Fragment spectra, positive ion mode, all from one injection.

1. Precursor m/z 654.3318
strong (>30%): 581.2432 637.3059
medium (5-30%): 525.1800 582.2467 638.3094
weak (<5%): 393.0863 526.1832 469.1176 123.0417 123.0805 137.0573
Ion formula probably C33H54NO8P2+. This spectrum alone may not be enough to confirm it. Estimated probability 0.64. It comes off at 498 s.
Peak assignments: m/z 637.3059 C33H51O8P2+ loss of NH3 | m/z 581.2432 C29H43O8P2+ loss of C4H11N | m/z 525.1800 C25H35O8P2+ loss of C8H19N
Candidates for C33H50O8P2 [M+NH4]+, with the chance of each: CC(C)(C)c1ccc(OP2(=O)OCC3(CO2)COP(=O)(Oc2ccc(C(C)(C)C)cc2C(C)(C)C)OC3)c(C(C)(C)C)c1, p=0.30 | something else, p=0.70

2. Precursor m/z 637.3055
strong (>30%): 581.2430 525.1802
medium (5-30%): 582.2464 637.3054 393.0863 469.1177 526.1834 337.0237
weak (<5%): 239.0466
Formula candidates: C27H50NaO15+ 0.12. Precursor loses C4H8 to 581.2430. It comes off at 497 s.

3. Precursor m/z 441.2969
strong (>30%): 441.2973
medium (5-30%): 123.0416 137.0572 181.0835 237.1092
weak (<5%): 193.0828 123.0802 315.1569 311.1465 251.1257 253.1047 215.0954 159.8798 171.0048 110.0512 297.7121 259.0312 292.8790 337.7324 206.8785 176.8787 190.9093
Ion formula probably C26H42NaO4+. Estimated probability 0.59. It comes off at 535 s.
Peak assignments: m/z 441.2973 C26H42NaO4+ precursor | m/z 315.1569 C17H24NaO4+ loss of C9H18 | m/z 251.1257 C12H20NaO4+ loss of C14H22 | m/z 237.1092 C11H18NaO4+ | m/z 193.0828 C9H14NaO3+ | m/z 181.0835 C8H14NaO3+ | m/z 137.0572 C6H10NaO2+ | m/z 123.0802 C8H11O+ | m/z 123.0416 C5H8NaO2+
Candidates for C26H42O4 [M+Na]+, with the chance of each: Diisononyl phthalate, CC(C)CCCCCCOC(=O)c1ccccc1C(=O)OCCCCCCC(C)C, p=0.39 | something else, p=0.61

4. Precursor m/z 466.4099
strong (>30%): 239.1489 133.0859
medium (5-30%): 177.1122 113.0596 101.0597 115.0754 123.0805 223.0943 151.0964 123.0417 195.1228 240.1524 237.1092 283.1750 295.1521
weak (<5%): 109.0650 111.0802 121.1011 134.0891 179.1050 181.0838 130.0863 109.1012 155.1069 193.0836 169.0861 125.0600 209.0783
Ion formula probably C25H56NO6+. Estimated probability 0.57. It comes off at 483 s.
Peak assignments: m/z 239.1489 C10H23O6+ | m/z 195.1228 C8H19O5+ | m/z 151.0964 C6H15O4+ | m/z 123.0805 C8H11O+ | m/z 115.0754 C6H11O2+ | m/z 113.0596 C6H9O2+ | m/z 111.0802 C7H11O+ | m/z 109.0650 C7H9O+ | m/z 101.0597 C5H9O2+
Candidates for C25H52O6 [M+NH4]+, with the chance of each: CCCCCCCCCCCCCCCOCCOCCOCCOCCOCCO, p=0.22 | CCCCCCCCCCCCCC(C)OCCOCCOCCOCCOCCO (in silico), p=0.03 | something else, p=0.75

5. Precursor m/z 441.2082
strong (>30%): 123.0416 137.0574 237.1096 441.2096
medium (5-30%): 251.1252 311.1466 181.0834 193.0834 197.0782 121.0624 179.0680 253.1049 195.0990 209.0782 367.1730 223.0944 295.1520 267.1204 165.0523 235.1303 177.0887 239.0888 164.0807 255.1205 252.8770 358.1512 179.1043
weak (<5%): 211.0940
Likely formula C20H34O9 ([M+Na]+, ion C20H34NaO9+). Estimated probability 0.86. It comes off at 645 s.
Peak assignments: m/z 441.2096 C20H34NaO9+ precursor | m/z 367.1730 C17H28NaO7+ loss of C3H6O2 | m/z 311.1466 C14H24NaO6+ loss of C6H10O3 | m/z 295.1520 C14H24NaO5+ loss of C6H10O4 | m/z 267.1204 C12H20NaO5+ loss of C8H14O4 | m/z 255.1205 C11H20NaO5+ loss of C9H14O4 | m/z 253.1049 C11H18NaO5+ loss of C9H16O4 | m/z 251.1252 C12H20NaO4+ loss of C8H14O5 | m/z 239.0888 C10H16NaO5+ | m/z 237.1096 C11H18NaO4+ | m/z 235.1303 C12H20NaO3+ | m/z 223.0944 C10H16NaO4+ | m/z 211.0940 C9H16NaO4+ | m/z 209.0782 C9H14NaO4+ | m/z 197.0782 C8H14NaO4+ | m/z 195.0990 C9H16NaO3+ | m/z 193.0834 C9H14NaO3+ | m/z 181.0834 C8H14NaO3+ | m/z 179.1043 C9H16NaO2+ | m/z 179.0680 C8H12NaO3+ | m/z 177.0887 C9H14NaO2+ | m/z 165.0523 C7H10NaO3+ | m/z 137.0574 C6H10NaO2+ | m/z 123.0416 C5H8NaO2+ | m/z 121.0624 C6H10NaO+

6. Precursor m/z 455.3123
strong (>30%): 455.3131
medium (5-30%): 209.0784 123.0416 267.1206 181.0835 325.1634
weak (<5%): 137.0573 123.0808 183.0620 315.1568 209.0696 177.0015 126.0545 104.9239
Ion formula probably C27H44NaO4+. This scan alone may not settle the call. Estimated probability 0.69. It comes off at 543 s.
Peak assignments: m/z 455.3131 C27H44NaO4+ precursor | m/z 315.1568 C17H24NaO4+ loss of C10H20 | m/z 209.0784 C9H14NaO4+ | m/z 183.0620 C7H12NaO4+ | m/z 181.0835 C8H14NaO3+ | m/z 137.0573 C6H10NaO2+ | m/z 123.0808 C8H11O+ | m/z 123.0416 C5H8NaO2+

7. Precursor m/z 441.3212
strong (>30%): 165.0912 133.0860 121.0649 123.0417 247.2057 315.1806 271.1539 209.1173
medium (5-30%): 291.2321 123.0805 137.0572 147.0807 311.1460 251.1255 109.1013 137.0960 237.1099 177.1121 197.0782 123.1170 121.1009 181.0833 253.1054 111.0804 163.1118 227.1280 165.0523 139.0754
Tentatively CCCCCCCCCc1ccc(OCCOCCOCCOCCOCCO)cc1 or a related isomer (C25H44O6, [M+H]+). Estimated probability 0.51. It comes off at 464 s.
Peak assignments: m/z 315.1806 C16H27O6+ loss of C9H18 | m/z 291.2321 C19H31O2+ loss of C6H14O4 | m/z 271.1539 C14H23O5+ loss of C11H22O | m/z 247.2057 C17H27O+ loss of C8H18O5 | m/z 227.1280 C12H19O4+ | m/z 209.1173 C12H17O3+ | m/z 165.0912 C10H13O2+ | m/z 163.1118 C11H15O+ | m/z 147.0807 C10H11O+ | m/z 139.0754 C8H11O2+ | m/z 137.0960 C9H13O+ | m/z 123.1170 C9H15+ | m/z 123.0805 C8H11O+ | m/z 121.1009 C9H13+ | m/z 121.0649 C8H9O+ | m/z 111.0804 C7H11O+ | m/z 109.1013 C8H13+
Candidates for C25H44O6 [M+H]+, with the chance of each: CCCCCCCCCc1ccc(OCCOCCOCCOCCOCCO)cc1, p=0.37 | CCCCCCC(C)(C)c1ccc(OCCOCCOCCOCCOCCO)cc1, p=0.14 | something else, p=0.49

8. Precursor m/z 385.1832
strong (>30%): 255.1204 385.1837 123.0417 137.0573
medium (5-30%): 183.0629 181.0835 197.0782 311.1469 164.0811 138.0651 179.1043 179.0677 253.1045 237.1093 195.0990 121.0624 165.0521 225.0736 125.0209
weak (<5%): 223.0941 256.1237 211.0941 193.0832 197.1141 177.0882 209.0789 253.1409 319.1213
Ion formula probably C17H30NaO8+. Estimated probability 0.60. It comes off at 599 s.
Peak assignments: m/z 385.1837 C17H30NaO8+ precursor | m/z 311.1469 C14H24NaO6+ loss of C3H6O2 | m/z 255.1204 C11H20NaO5+ loss of C6H10O3 | m/z 253.1045 C11H18NaO5+ loss of C6H12O3 | m/z 237.1093 C11H18NaO4+ loss of C6H12O4 | m/z 225.0736 C9H14NaO5+ loss of C8H16O3 | m/z 223.0941 C10H16NaO4+ loss of C7H14O4 | m/z 211.0941 C9H16NaO4+ loss of C8H14O4 | m/z 197.0782 C8H14NaO4+ loss of C9H16O4 | m/z 195.0990 C9H16NaO3+ loss of C8H14O5 | m/z 183.0629 C7H12NaO4+ | m/z 181.0835 C8H14NaO3+ | m/z 179.1043 C9H16NaO2+ | m/z 179.0677 C8H12NaO3+ | m/z 165.0521 C7H10NaO3+ | m/z 137.0573 C6H10NaO2+ | m/z 125.0209 C4H6NaO3+ | m/z 123.0417 C5H8NaO2+ | m/z 121.0624 C6H10NaO+

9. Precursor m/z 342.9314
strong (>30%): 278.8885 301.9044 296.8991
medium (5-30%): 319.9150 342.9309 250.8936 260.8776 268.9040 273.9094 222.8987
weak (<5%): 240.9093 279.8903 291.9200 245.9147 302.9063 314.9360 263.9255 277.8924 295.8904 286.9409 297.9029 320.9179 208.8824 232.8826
Reads as inorganic or metal-containing ion. Estimated probability 0.80. It comes off at 658 s.

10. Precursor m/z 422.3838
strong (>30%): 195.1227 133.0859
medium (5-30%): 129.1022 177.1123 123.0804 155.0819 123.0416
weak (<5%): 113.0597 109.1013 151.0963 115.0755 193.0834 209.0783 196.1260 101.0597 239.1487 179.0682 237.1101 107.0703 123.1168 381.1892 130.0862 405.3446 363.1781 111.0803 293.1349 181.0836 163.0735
Likely formula C23H48O5 ([M+NH4]+, ion C23H52NO5+). Estimated probability 0.81. It comes off at 484 s.
Peak assignments: m/z 195.1227 C8H19O5+ | m/z 151.0963 C6H15O4+ | m/z 123.0804 C8H11O+ | m/z 113.0597 C6H9O2+ | m/z 109.1013 C8H13+
Candidates for C23H48O5 [M+NH4]+, with the chance of each: 2-[2-[2-(2-pentadecoxyethoxy)ethoxy]ethoxy]ethanol, CCCCCCCCCCCCCCCOCCOCCOCCOCCO, p=0.48 | something else, p=0.52

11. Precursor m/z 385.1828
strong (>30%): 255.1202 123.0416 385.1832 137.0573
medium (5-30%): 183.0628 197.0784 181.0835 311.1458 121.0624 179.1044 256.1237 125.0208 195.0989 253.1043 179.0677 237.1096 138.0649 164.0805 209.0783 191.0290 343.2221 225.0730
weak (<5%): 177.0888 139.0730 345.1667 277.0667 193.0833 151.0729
Ion formula probably C17H30NaO8+. Estimated probability 0.60. It comes off at 643 s.
Peak assignments: m/z 385.1832 C17H30NaO8+ precursor | m/z 311.1458 C14H24NaO6+ loss of C3H6O2 | m/z 255.1202 C11H20NaO5+ loss of C6H10O3 | m/z 253.1043 C11H18NaO5+ loss of C6H12O3 | m/z 237.1096 C11H18NaO4+ loss of C6H12O4 | m/z 225.0730 C9H14NaO5+ loss of C8H16O3 | m/z 209.0783 C9H14NaO4+ loss of C8H16O4 | m/z 197.0784 C8H14NaO4+ loss of C9H16O4 | m/z 195.0989 C9H16NaO3+ loss of C8H14O5 | m/z 183.0628 C7H12NaO4+ | m/z 181.0835 C8H14NaO3+ | m/z 179.1044 C9H16NaO2+ | m/z 179.0677 C8H12NaO3+ | m/z 177.0888 C9H14NaO2+ | m/z 137.0573 C6H10NaO2+ | m/z 125.0208 C4H6NaO3+ | m/z 123.0416 C5H8NaO2+ | m/z 121.0624 C6H10NaO+

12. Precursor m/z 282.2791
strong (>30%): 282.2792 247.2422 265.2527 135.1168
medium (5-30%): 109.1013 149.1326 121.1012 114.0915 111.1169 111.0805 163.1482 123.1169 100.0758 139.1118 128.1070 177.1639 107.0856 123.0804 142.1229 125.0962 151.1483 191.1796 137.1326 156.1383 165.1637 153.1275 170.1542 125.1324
A weak lead: FA 18:1 amide, C18H35NO, [M+H]+. Estimated probability 0.59. It comes off at 493 s.
Peak assignments: m/z 282.2792 C18H36NO+ precursor | m/z 265.2527 C18H33O+ loss of NH3 | m/z 247.2422 C18H31+ loss of H2O + NH3 | m/z 170.1542 C10H20NO+ loss of C8H16 | m/z 165.1637 C12H21+ loss of C6H15NO | m/z 156.1383 C9H18NO+ loss of C9H18 | m/z 153.1275 C10H17O+ loss of C8H19N | m/z 151.1483 C11H19+ loss of C7H17NO | m/z 149.1326 C11H17+ loss of C7H19NO | m/z 142.1229 C8H16NO+ loss of C10H20 | m/z 139.1118 C9H15O+ loss of C9H21N | m/z 137.1326 C10H17+ loss of C8H19NO | m/z 135.1168 C10H15+ loss of C8H21NO | m/z 128.1070 C7H14NO+ loss of C11H22 | m/z 125.1324 C9H17+ loss of C9H19NO | m/z 125.0962 C8H13O+ loss of C10H23N | m/z 123.1169 C9H15+ loss of C9H21NO | m/z 123.0804 C8H11O+ loss of C10H25N | m/z 121.1012 C9H13+ loss of C9H23NO | m/z 114.0915 C6H12NO+ loss of C12H24 | m/z 111.1169 C8H15+ loss of C10H21NO | m/z 111.0805 C7H11O+ loss of C11H25N | m/z 109.1013 C8H13+ loss of C10H23NO | m/z 107.0856 C8H11+ loss of C10H25NO | m/z 100.0758 C5H10NO+ loss of C13H26

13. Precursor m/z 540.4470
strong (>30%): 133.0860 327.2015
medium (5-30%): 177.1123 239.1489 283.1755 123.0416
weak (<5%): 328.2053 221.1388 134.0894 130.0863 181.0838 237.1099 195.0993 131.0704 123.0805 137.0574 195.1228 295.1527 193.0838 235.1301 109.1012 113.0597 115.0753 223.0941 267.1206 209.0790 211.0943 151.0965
Tentatively CCCCCCCCCCCCCCOCCOCCOCCOCCOCCOCCOCCO or a related isomer (C28H58O8, [M+NH4]+). Estimated probability 0.51. It comes off at 495 s.
Peak assignments: m/z 327.2015 C14H31O8+ | m/z 283.1755 C12H27O7+ | m/z 239.1489 C10H23O6+
Candidates for C28H58O8 [M+NH4]+, with the chance of each: CCCCCCCCCCCCCCOCCOCCOCCOCCOCCOCCOCCO, p=0.51 | CCCCCCCCCCCCC(C)OCCOCCOCCOCCOCCOCCOCCO (in silico), p=0.03 | something else, p=0.46

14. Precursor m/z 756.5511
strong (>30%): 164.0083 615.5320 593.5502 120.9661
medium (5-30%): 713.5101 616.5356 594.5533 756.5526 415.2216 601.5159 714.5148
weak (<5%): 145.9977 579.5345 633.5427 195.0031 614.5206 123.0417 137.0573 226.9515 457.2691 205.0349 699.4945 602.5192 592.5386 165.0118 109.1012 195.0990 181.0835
Likely formula C40H80NO8P ([M+Na]+, ion C40H80NNaO8P+). Class: Glycerophospholipids. Estimated probability 0.83. It comes off at 644 s.
Peak assignments: m/z 756.5526 C40H80NNaO8P+ precursor | m/z 713.5101 C38H75NaO8P+ loss of C2H5N | m/z 615.5320 C38H72NaO4+ loss of C2H8NO4P | m/z 415.2216 C19H37NaO6P+ | m/z 164.0083 C2H8NNaO4P+ | m/z 145.9977 C2H6NNaO3P+

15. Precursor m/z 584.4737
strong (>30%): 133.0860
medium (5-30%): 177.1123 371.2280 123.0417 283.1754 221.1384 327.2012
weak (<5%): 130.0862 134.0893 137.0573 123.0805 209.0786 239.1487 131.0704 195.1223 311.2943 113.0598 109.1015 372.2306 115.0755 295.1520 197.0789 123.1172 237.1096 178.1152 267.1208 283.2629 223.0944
Ion formula probably C30H66NO9+. Class: Organooxygen compounds. Estimated probability 0.66. It comes off at 494 s.
Peak assignments: m/z 371.2280 C16H35O9+ | m/z 327.2012 C14H31O8+ | m/z 283.1754 C12H27O7+ | m/z 221.1384 C10H21O5+ | m/z 177.1123 C8H17O4+ | m/z 133.0860 C6H13O3+
Candidates for C30H62O9 [M+NH4]+, with the chance of each: CCCCCCCCCCCCCCOCCOCCOCCOCCOCCOCCOCCOCCO, p=0.47 | something else, p=0.53

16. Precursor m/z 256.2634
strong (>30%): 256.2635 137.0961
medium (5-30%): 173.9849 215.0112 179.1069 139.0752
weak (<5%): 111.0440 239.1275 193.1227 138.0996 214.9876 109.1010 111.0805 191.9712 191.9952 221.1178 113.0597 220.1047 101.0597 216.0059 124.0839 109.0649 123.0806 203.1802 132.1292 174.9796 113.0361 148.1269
No annotation. It comes off at 488 s.

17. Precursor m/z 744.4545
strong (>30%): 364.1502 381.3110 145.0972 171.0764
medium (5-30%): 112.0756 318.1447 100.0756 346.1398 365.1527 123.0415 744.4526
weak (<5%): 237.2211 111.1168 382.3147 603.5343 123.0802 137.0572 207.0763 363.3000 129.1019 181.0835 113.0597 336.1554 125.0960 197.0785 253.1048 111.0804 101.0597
Likely formula C39H61N5O9 ([M+H]+, ion C39H62N5O9+). This scan alone may not settle the call. Estimated probability 0.73. It comes off at 474 s.
Peak assignments: m/z 744.4526 C39H62N5O9+ precursor | m/z 381.3110 C22H41N2O3+ | m/z 364.1502 C17H22N3O6+ | m/z 346.1398 C17H20N3O5+ | m/z 318.1447 C16H20N3O4+ | m/z 237.2211 C16H29O+ | m/z 171.0764 C7H11N2O3+ | m/z 145.0972 C6H13N2O2+ | m/z 112.0756 C6H10NO+ | m/z 111.1168 C8H15+ | m/z 100.0756 C5H10NO+

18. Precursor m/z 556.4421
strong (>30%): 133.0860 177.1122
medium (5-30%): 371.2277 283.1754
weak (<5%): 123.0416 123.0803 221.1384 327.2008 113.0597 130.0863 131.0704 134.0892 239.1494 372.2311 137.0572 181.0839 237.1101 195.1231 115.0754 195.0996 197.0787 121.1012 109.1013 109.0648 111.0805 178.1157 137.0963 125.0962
Tentatively Octaethylene glycol monododecyl ether, CCCCCCCCCCCCOCCOCCOCCOCCOCCOCCOCCOCCO or a related isomer (C28H58O9, [M+NH4]+). Class: Organooxygen compounds. Estimated probability 0.67. It comes off at 466 s.
Peak assignments: m/z 371.2277 C16H35O9+ loss of C12H27N | m/z 283.1754 C12H27O7+ | m/z 177.1122 C8H17O4+ | m/z 133.0860 C6H13O3+ | m/z 123.0803 C8H11O+
Candidates for C28H58O9 [M+NH4]+, with the chance of each: Octaethylene glycol monododecyl ether, CCCCCCCCCCCCOCCOCCOCCOCCOCCOCCOCCOCCO, p=0.67 | something else, p=0.33

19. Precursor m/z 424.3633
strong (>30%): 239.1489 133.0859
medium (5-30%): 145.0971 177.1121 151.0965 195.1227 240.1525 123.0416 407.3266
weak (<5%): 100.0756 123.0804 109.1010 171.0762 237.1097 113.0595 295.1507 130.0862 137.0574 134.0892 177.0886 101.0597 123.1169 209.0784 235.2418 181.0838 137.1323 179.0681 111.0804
[M+NH4]+ of C22H46O6; probably Laureth-5, CCCCCCCCCCCCOCCOCCOCCOCCOCCO or a near isomer. Class: Organooxygen compounds. Estimated probability 0.78. It comes off at 469 s.
Peak assignments: m/z 239.1489 C10H23O6+ loss of C12H27N | m/z 195.1227 C8H19O5+ | m/z 151.0965 C6H15O4+ | m/z 123.0804 C8H11O+
Candidates for C22H46O6 [M+NH4]+, with the chance of each: Laureth-5, CCCCCCCCCCCCOCCOCCOCCOCCOCCO, p=0.43 | CCCCCCCCCCC(C)OCCOCCOCCOCCOCCO, p=0.17 | CCCCCCCCCC(CC)OCCOCCOCCOCCOCCO, p=0.04 | CCCCCCCC(CCCC)OCCOCCOCCOCCOCCO, p=0.03 | something else, p=0.33

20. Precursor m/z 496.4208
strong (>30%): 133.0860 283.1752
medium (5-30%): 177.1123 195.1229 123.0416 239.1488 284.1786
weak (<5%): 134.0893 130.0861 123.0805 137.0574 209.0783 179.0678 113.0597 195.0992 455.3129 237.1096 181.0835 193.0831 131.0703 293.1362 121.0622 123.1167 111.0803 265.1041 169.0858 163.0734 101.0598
Tentatively 3,6,9,12,15,18-Hexaoxadotriacontan-1-ol, CCCCCCCCCCCCCCOCCOCCOCCOCCOCCOCCO or a related isomer (C26H54O7, [M+NH4]+). Class: Organooxygen compounds. Estimated probability 0.50. It comes off at 496 s.
Peak assignments: m/z 283.1752 C12H27O7+ | m/z 239.1488 C10H23O6+ | m/z 195.1229 C8H19O5+
Candidates for C26H54O7 [M+NH4]+, with the chance of each: 3,6,9,12,15,18-Hexaoxadotriacontan-1-ol, CCCCCCCCCCCCCCOCCOCCOCCOCCOCCOCCO, p=0.43 | CCCCCCCCCCCCC(C)OCCOCCOCCOCCOCCOCCO (in silico), p=0.07 | something else, p=0.50

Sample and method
Sample origin: Streptomyces sp.
Mass spectrometer: Q Exactive
Preparation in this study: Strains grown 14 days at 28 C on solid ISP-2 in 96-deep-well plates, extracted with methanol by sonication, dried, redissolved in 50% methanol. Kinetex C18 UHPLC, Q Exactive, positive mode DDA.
Time: 14 days
Medium: ISP-2 agar
Method: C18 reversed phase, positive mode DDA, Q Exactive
Extract: methanol
Material: culture extract
Study: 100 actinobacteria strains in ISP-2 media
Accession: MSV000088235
